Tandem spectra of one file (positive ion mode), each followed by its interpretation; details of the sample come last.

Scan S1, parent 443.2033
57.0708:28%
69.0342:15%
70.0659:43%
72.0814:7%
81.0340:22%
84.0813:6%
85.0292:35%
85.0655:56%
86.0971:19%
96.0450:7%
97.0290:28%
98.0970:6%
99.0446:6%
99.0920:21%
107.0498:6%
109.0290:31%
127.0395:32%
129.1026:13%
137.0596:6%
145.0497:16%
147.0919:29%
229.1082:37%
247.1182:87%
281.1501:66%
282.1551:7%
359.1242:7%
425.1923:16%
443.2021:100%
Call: Neutral losses: C6H10O5 to 281.1501. Ranked ion formulas (unconfirmed): C20H31N2O9+ (91% of fragment height). Top candidate: [M+H]+ of C20H30N2O9. Under C20H31N2O9+: assigned ions: 359.1242 C18H19N2O6+, 281.1501 C14H21N2O4+, 247.1182 C11H19O6+, 229.1082 C11H17O5+, 147.0919 C9H11N2+, 145.0497 C6H9O4+, 137.0596 C8H9O2+, 129.1026 C6H13N2O+, 127.0395 C6H7O3+, 109.0290 C6H5O2+, 107.0498 C7H7O+, 99.0920 C5H11N2+, 99.0446 C5H7O2+, 98.0970 C6H12N+, 97.0290 C5H5O2+, 96.0450 C5H6NO+, 86.0971 C5H12N+, 85.0655 C5H9O+, 85.0292 C4H5O2+, 84.0813 C5H10N+, 81.0340 C5H5O+, 72.0814 C4H10N+, 70.0659 C4H8N+, 69.0342 C4H5O+, 57.0708 C4H9+. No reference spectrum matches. Eluted at 293 s.

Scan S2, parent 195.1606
70.0659:100% C4H8N+ (C6H11N3 lost)
71.0692:5%
84.0815:11% C5H10N+ (C5H9N3 lost)
89.0603:4%
96.0814:6% C6H10N+ (C4H9N3 lost)
107.0496:5%
112.0874:68% C5H10N3+ (C5H9N lost)
113.0909:7%
124.0762:3%
136.0758:4%
137.0600:5%
150.0549:6%
150.0915:5%
168.1028:3%
178.0865:6%
195.1617:15% C10H19N4+ (precursor)
Call: Tentative composition C10H19N4+. Confidence 0.82. Eluted at 288 s.

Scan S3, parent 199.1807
57.0708:10% C4H9+ (C7H14N2O lost)
70.0660:20% C4H8N+ (C7H15NO lost)
71.0500:10% C4H7O+ (C7H16N2 lost)
72.0452:10% C3H6NO+ (C8H17N lost)
74.0973:100% C4H12N+ (C7H11NO lost)
81.0705:9% C6H9+ (C5H14N2O lost)
83.0862:7% C6H11+ (C5H12N2O lost)
84.0816:8% C5H10N+ (C6H13NO lost)
85.0655:13% C5H9O+ (C6H14N2 lost)
86.0606:11% C4H8NO+ (C7H15N lost)
86.0972:7% C5H12N+ (C6H11NO lost)
88.0400:17%
93.0706:9% C7H9+ (C4H14N2O lost)
98.0608:18% C5H8NO+ (C6H15N lost)
99.0447:13%
100.0764:31% C5H10NO+ (C6H13N lost)
112.0763:14% C6H10NO+ (C5H13N lost)
114.0919:8% C6H12NO+ (C5H11N lost)
121.0763:10%
126.0915:10% C7H12NO+ (C4H11N lost)
136.0759:13%
140.0706:8%
154.0865:30%
154.1228:12% C9H16NO+ (C2H7N lost)
163.0871:12%
181.0983:9%
182.0817:48%
199.1811:30% C11H23N2O+ (precursor)
Call: Ion C11H23N2O+, likely [M+H]+ of C11H22N2O; structure open. This scan alone may not settle the call. Confidence 0.91. Eluted at 295 s.
Candidates for C11H22N2O [M+H]+, with the chance of each: 3-cyclohexyl-1,1-diethylurea, CCN(CC)C(=O)NC1CCCCC1 0.15; 3-(cyclopentylmethyl)-1,1-diethylurea, CCN(CC)C(=O)NCC1CCCC1 0.05; none of these 0.80

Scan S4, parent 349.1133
69.0343:40% C4H5O+
81.0342:36% C5H5O+
85.0291:100% C4H5O2+
97.0291:33% C5H5O2+
99.0446:19% C5H7O2+
109.0290:26% C6H5O2+
118.0658:13%
127.0394:61% C6H7O3+
130.0654:39%
132.0811:14%
137.0605:11% C8H9O2+
144.0811:39%
145.0498:13% C6H9O4+
146.0605:62%
156.0812:37%
168.0808:15%
170.0606:17%
173.0447:11% C7H9O5+ (C7H12O5 lost)
183.0921:16%
187.0605:88% C8H11O5+ (C6H10O5 lost)
188.0715:45%
202.0862:16%
218.0672:10%
229.0976:62%
258.1135:19%
276.1233:18%
331.1326:16%
332.1117:37% C14H20O9+•
Call: Tentative composition C14H21O10+. Confidence 0.81. Eluted at 294 s.

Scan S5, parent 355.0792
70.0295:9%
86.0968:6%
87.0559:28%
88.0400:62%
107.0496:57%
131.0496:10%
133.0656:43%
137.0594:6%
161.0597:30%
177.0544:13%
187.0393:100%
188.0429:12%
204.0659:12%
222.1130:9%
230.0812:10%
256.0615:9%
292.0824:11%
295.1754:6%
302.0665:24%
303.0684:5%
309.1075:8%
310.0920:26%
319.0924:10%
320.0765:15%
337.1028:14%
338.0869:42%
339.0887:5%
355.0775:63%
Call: By mass alone: 107.0496 C7H7O+, 88.0400 C3H6NO2+, 87.0559 C3H7N2O+, 86.0968 C5H12N+, 70.0295 C3H4NO+. Formula: undetermined. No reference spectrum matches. Eluted at 288 s.

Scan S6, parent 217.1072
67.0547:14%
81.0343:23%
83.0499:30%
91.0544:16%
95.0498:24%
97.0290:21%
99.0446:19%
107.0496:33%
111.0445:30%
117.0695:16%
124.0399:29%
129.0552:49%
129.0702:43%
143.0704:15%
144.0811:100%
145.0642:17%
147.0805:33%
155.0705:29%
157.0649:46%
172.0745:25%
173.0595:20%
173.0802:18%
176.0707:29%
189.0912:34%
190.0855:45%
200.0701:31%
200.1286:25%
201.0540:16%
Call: By mass alone: 155.0705 C8H11O3+, 144.0811 C10H10N+, 143.0704 C7H11O3+, 129.0552 C6H9O3+, 111.0445 C6H7O2+, 99.0446 C5H7O2+, 97.0290 C5H5O2+, 95.0498 C6H7O+, 83.0499 C5H7O+, 81.0343 C5H5O+, 67.0547 C5H7+. Formula: undetermined. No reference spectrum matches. Eluted at 290 s.

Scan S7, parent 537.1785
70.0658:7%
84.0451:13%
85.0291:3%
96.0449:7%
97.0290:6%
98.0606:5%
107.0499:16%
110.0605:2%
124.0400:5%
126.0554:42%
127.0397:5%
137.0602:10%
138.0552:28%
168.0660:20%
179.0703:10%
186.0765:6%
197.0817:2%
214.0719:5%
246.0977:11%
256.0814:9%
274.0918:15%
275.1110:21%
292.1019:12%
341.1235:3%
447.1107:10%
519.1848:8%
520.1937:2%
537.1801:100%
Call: By mass alone: 168.0660 C8H10NO3+, 138.0552 C7H8NO2+, 127.0397 C6H7O3+, 126.0554 C6H8NO2+, 124.0400 C6H6NO2+, 110.0605 C6H8NO+, 107.0499 C7H7O+, 98.0606 C5H8NO+, 97.0290 C5H5O2+, 96.0449 C5H6NO+, 85.0291 C4H5O2+, 84.0451 C4H6NO+, 70.0658 C4H8N+. Often a marker: 84.0451 (glutamate or glutamine fragment), 70.0658 (proline immonium); isomers are possible. Formula: undetermined. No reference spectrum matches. Eluted at 289 s.

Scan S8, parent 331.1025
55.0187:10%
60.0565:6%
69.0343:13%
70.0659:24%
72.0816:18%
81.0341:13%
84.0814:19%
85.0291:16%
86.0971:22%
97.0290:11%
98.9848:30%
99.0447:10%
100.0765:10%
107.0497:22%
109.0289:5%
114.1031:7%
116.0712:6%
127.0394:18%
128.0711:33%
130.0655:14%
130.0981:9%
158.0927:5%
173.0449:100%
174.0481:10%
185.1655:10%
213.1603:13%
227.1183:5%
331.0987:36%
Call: By mass alone: 158.0927 C6H12N3O2+, 130.0981 C5H12N3O+, 130.0655 C9H8N+, 128.0711 C6H10NO2+, 127.0394 C6H7O3+, 116.0712 C5H10NO2+, 114.1031 C5H12N3+, 109.0289 C6H5O2+, 107.0497 C7H7O+, 100.0765 C5H10NO+, 99.0447 C5H7O2+, 97.0290 C5H5O2+, 86.0971 C5H12N+, 85.0291 C4H5O2+, 84.0814 C5H10N+, 81.0341 C5H5O+, 72.0816 C4H10N+. Often a marker: 86.0971 (leucine or isoleucine immonium), 84.0814 (lysine or pipecolate immonium); isomers are possible. Formula: undetermined. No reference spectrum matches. Eluted at 290 s.

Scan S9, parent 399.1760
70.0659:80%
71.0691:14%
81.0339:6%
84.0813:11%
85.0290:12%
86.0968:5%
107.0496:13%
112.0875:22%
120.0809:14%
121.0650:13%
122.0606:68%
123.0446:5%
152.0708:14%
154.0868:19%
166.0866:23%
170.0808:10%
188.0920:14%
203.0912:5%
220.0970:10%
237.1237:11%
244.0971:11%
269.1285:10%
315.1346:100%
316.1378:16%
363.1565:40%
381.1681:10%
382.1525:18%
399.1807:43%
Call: Neutral losses: 2 H2O to 363.1565, C6H10O5 to 237.1237. Ranked ion formulas (unconfirmed): C18H27N2O8+ (80% of fragment height). Under C18H27N2O8+: assigned ions: 382.1525 C18H24NO8+, 381.1681 C18H25N2O7+, 363.1565 C18H23N2O6+, 315.1346 C17H19N2O4+, 237.1237 C12H17N2O3+, 220.0970 C12H14NO3+, 188.0920 C8H14NO4+, 166.0866 C9H12NO2+, 154.0868 C8H12NO2+, 152.0708 C8H10NO2+, 123.0446 C7H7O2+, 122.0606 C7H8NO+, 121.0650 C8H9O+, 120.0809 C8H10N+, 107.0496 C7H7O+, 86.0968 C5H12N+, 85.0290 C4H5O2+, 84.0813 C5H10N+, 81.0339 C5H5O+, 70.0659 C4H8N+. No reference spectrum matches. Eluted at 290 s.

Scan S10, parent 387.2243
56.0504:11% C3H6N+
70.0659:19% C4H8N+
72.0816:14% C4H10N+
73.0768:13% C3H9N2+
84.0817:11% C5H10N+
85.0291:13% C4H5O2+
100.0763:66% C5H10NO+
107.0497:15% C7H7O+
116.0710:13% C5H10NO2+
117.1027:14% C5H13N2O+
137.0603:13% C8H9O2+
154.0866:38% C8H12NO2+
163.1121:11% C11H15O+
169.0607:13% C7H9N2O3+
171.1129:9% C8H15N2O2+
172.0971:24% C8H14NO3+
177.0663:18% C9H9N2O2+
178.0503:55% C9H8NO3+
193.0612:100% C9H9N2O3+ (C8H22N2O3 lost)
194.0649:11%
195.0768:28% C9H11N2O3+ (C8H20N2O3 lost)
207.1382:9% C13H19O2+ (C4H12N4O4 lost)
211.0720:28% C9H11N2O4+ (C8H20N2O2 lost)
237.0876:25%
256.0834:89% C11H14NO6+ (C6H17N3 lost)
309.1566:12% C14H21N4O4+ (C3H10O2 lost)
327.1667:25% C14H23N4O5+ (C3H8O lost)
345.1770:33%
Call: Ion C17H31N4O6+, likely [M+H]+ of C17H30N4O6; structure open. This scan alone may not settle the call. Confidence 0.75. Eluted at 292 s.

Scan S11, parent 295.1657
70.0658:6% C4H8N+
81.0341:6% C5H5O+
83.0610:7% C4H7N2+
84.0452:7% C4H6NO+
85.0291:7% C4H5O2+
86.0606:9% C4H8NO+
86.0971:100% C5H12N+
87.1003:6%
88.0764:13% C4H10NO+
107.0497:88% C7H7O+ (C8H16N2O3 lost)
120.0813:11% C8H10N+ (C7H13NO4 lost)
121.0654:10% C8H9O+ (C7H14N2O3 lost)
121.0843:10%
127.0394:7% C6H7O3+ (C9H16N2O lost)
137.0240:12% C7H5O3+ (C8H18N2O lost)
137.0601:28% C8H9O2+ (C7H14N2O2 lost)
159.0768:17% C6H11N2O3+ (C9H12O lost)
160.0971:15% C7H14NO3+ (C8H9NO lost)
164.0934:5% C6H14NO4+ (C9H9N lost)
184.0198:13%
189.1238:71% C8H17N2O3+ (C7H6O lost)
190.1259:7%
236.0923:22% C12H14NO4+ (C3H9N lost)
240.0835:7%
250.1078:9% C13H16NO4+ (C2H7N lost)
277.1397:7%
278.1014:35%
295.1666:12% C15H23N2O4+ (precursor)
Call: Ion C15H23N2O4+, likely [M+H]+ of C15H22N2O4; structure open. Class: Carboxylic acids and derivatives. Confidence 0.77. Eluted at 295 s.

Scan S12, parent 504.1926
61.0293:6% C2H5O2+
69.0343:12% C4H5O+
73.0291:4% C3H5O2+
81.0341:4%
85.0291:75% C4H5O2+
87.0447:5% C4H7O2+
91.0397:10% C3H7O3+
97.0291:7% C5H5O2+
109.0289:3%
127.0393:29% C6H7O3+
145.0499:40% C6H9O4+
154.0867:11% C8H12NO2+
163.0604:100% C6H11O5+
164.0632:6%
172.0973:7% C8H14NO3+
197.1302:4%
325.1136:31% C12H21O10+ (C6H13NO5 lost)
326.1164:4%
504.1928:6% C18H34NO15+ (precursor)
Call: Tentative composition C18H34NO15+. Confidence 0.79. Eluted at 289 s.

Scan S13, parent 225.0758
74.0245:13%
83.0498:21% C5H7O+ (C6H6O4 lost)
91.0549:20% C7H7+ (C4H6O5 lost)
95.0498:14% C6H7O+ (C5H6O4 lost)
97.0655:13% C6H9O+ (C5H4O4 lost)
107.0497:32% C7H7O+ (C4H6O4 lost)
109.0654:13% C7H9O+ (C4H4O4 lost)
121.0653:51% C8H9O+ (C3H4O4 lost)
123.0443:13% C7H7O2+ (C4H6O3 lost)
125.0602:55% C7H9O2+ (C4H4O3 lost)
136.0760:13%
137.0602:23% C8H9O2+ (C3H4O3 lost)
137.0794:18%
138.0916:36%
151.0757:25% C9H11O2+ (C2H2O3 lost)
163.1120:100%
164.1156:13%
165.0551:20% C9H9O3+ (C2H4O2 lost)
166.0596:15%
167.0708:52% C9H11O3+ (C2H2O2 lost)
179.0897:27%
180.0655:20%
180.1029:18%
184.0973:36%
193.0500:58% C10H9O4+ (CH4O lost)
208.0605:24%
208.0963:21%
225.0748:16% C11H13O5+ (precursor)
Call: Ion C11H13O5+, likely [M+H]+ of C11H12O5; structure open. Confidence 0.79. Eluted at 289 s.

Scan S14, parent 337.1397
70.0659:4%
107.0497:4% C7H7O+
136.0760:6% C8H10NO+
146.0605:4% C9H8NO+ (C7H13NO5 lost)
162.0919:3%
164.0710:15% C9H10NO2+ (C7H11NO4 lost)
187.0758:7% C12H11O2+ (C4H10N2O4 lost)
188.0701:5%
215.0705:45% C13H11O3+ (C3H10N2O3 lost)
216.0738:8%
225.0554:4%
229.0859:8% C14H13O3+ (C2H8N2O3 lost)
246.1132:19% C14H16NO3+ (C2H5NO3 lost)
247.1167:4%
257.0809:5%
274.1080:94% C15H16NO4+ (CH5NO2 lost)
275.1113:24%
292.1179:4%
301.1190:10% C16H17N2O4+ (2 H2O lost)
319.1293:43% C16H19N2O5+ (H2O lost)
319.1606:3%
320.1338:10%
337.1402:100% C16H21N2O6+ (precursor)
Call: Tentative composition C16H21N2O6+. Confidence 0.66. Eluted at 295 s.

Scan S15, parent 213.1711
70.0659:100% C4H8N+ (C6H13N3O lost)
71.0692:5%
88.0764:8% C4H10NO+ (C6H11N3 lost)
116.0711:5%
121.0653:4%
123.0445:19%
126.1031:15% C6H12N3+ (C4H9NO lost)
140.1073:6% C8H14NO+ (C2H7N3 lost)
151.0395:3%
154.0860:4%
168.1020:6%
170.0818:3%
196.0973:8%
213.1720:10% C10H21N4O+ (precursor)
Call: Tentative composition C10H21N4O+. Another ion of the same compound would help confirm this. Confidence 0.81. Eluted at 292 s.

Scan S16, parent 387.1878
56.0504:6% C3H6N+
70.0659:14% C4H8N+
72.0814:6% C4H10N+
73.0768:10% C3H9N2+
85.0291:4% C4H5O2+
100.0763:29% C5H10NO+
107.0499:5% C7H7O+
116.0712:8% C5H10NO2+
117.1026:7% C5H13N2O+
150.0779:4%
163.1118:6% C11H15O+
177.0663:14% C9H9N2O2+
178.0504:31% C9H8NO3+
193.0612:39% C9H9N2O3+ (C7H18N2O4 lost)
194.0648:5%
195.0768:18% C9H11N2O3+ (C7H16N2O4 lost)
211.0718:13% C9H11N2O4+ (C7H16N2O3 lost)
211.1559:5% C10H19N4O+ (C6H8O6 lost)
213.0869:5% C9H13N2O4+ (C7H14N2O3 lost)
237.0875:17% C11H13N2O4+ (C5H14N2O3 lost)
256.0837:7%
294.1451:5% C14H20N3O4+ (C2H7NO3 lost)
309.1562:7% C14H21N4O4+ (C2H6O3 lost)
312.1568:5% C14H22N3O5+ (C2H5NO2 lost)
327.1667:16% C14H23N4O5+ (C2H4O2 lost)
345.1773:17% C14H25N4O6+ (C2H2O lost)
346.1820:5%
387.1892:100% C16H27N4O7+ (precursor)
Call: Ion C16H27N4O7+, likely [M+H]+ of C16H26N4O7; structure open. Confidence 0.77. Eluted at 294 s.

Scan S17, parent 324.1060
61.0291:2% C2H5O2+
69.0343:3% C4H5O+
70.0659:3% C4H8N+
73.0290:2% C3H5O2+
85.0291:20% C4H5O2+
86.0971:26% C5H12N+
91.0394:2% C3H7O3+
97.0290:2% C5H5O2+
107.0497:19% C7H7O+
109.0286:1%
116.0711:2% C5H10NO2+
127.0394:8% C6H7O3+ (C7H12NNaO4 lost)
145.0499:10% C6H9O4+ (C7H10NNaO3 lost)
162.0552:47% C9H8NO2+ (C4H11NaO5 lost)
163.0601:18%
219.1342:17%
324.1060:100% C13H19NNaO7+ (precursor)
Call: Ion C13H19NNaO7+, likely [M+Na]+ of C13H19NO7; structure open. Another ion of the same compound would help confirm this. Confidence 0.80. Eluted at 291 s.

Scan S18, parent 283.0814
81.0343:3%
89.0603:4% C4H9O2+ (C9H6O5 lost)
105.0704:30% C8H9+ (C5H6O7 lost)
109.0289:13% C6H5O2+ (C7H10O5 lost)
114.9619:11%
115.0395:11% C5H7O3+ (C8H8O4 lost)
121.0288:6% C7H5O2+ (C6H10O5 lost)
123.0447:3%
126.0314:6%
127.0394:5% C6H7O3+ (C7H8O4 lost)
134.0968:21%
138.0918:5%
141.0549:31% C7H9O3+ (C6H6O4 lost)
155.0342:7% C7H7O4+ (C6H8O3 lost)
169.0499:100% C8H9O4+ (C5H6O3 lost)
170.0574:34% C8H10O4+•
171.0607:3%
209.0448:11% C10H9O5+ (C3H6O2 lost)
248.1288:4%
265.0710:5% C13H13O6+ (H2O lost)
266.1035:7%
266.1393:37%
Call: Ion C13H15O7+, likely [M+H]+ of C13H14O7; structure open. Confidence 0.85. Eluted at 288 s.

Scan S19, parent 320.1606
58.0660:18% C3H8N+
84.0451:18% C4H6NO+
85.0291:10% C4H5O2+
86.0608:9% C4H8NO+
95.0609:11% C5H7N2+
98.0964:8% C6H12N+
102.0554:12% C4H8NO2+
104.0526:8%
107.0497:100% C7H7O+
108.0523:10%
113.0714:39% C5H9N2O+
121.0651:14% C8H9O+ (C8H13N3O3 lost)
127.0392:13% C6H7O3+ (C10H15N3O lost)
130.0654:9% C9H8N+ (C7H14N2O4 lost)
132.0804:8% C9H10N+ (C7H12N2O4 lost)
148.0605:11% C5H10NO4+ (C11H12N2 lost)
158.0829:8%
158.1178:52% C8H16NO2+ (C8H6N2O2 lost)
159.0917:10% C10H11N2+ (C6H11NO4 lost)
167.0696:9%
171.0923:11% C11H11N2+ (C5H11NO4 lost)
176.0697:9%
214.1192:32% C9H16N3O3+ (C7H6O lost)
235.1083:24% C12H15N2O3+ (C4H7NO lost)
267.1149:10% C16H15N2O2+ (2 H2O + NH3 lost)
285.1235:11%
303.1341:68%
320.1617:63% C16H22N3O4+ (precursor)
Call: Tentative composition C16H22N3O4+. This spectrum alone may not be enough to confirm it. Confidence 0.71. Eluted at 289 s.
Candidates for C16H21N3O4 [M+H]+, with the chance of each: Gly-Phe-Pro, NCC(=O)NC(Cc1ccccc1)C(=O)N1CCCC1C(=O)O 0.07; Gly-Pro-Phe, NCC(=O)N1CCCC1C(=O)NC(Cc1ccccc1)C(=O)O 0.03; none of these 0.90

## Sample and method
Source: Cyrtopodium glutiniferum
Mass spectrometer: Q Exactive Plus
Study design: Extracts of the orchid Cyrtopodium glutiniferum from the Brazilian Atlantic Forest were profiled by LC-MS for bioprospecting of potentially therapeutic compounds. Runs come from two sample groups, each with three samples injected in triplicate.
Preparation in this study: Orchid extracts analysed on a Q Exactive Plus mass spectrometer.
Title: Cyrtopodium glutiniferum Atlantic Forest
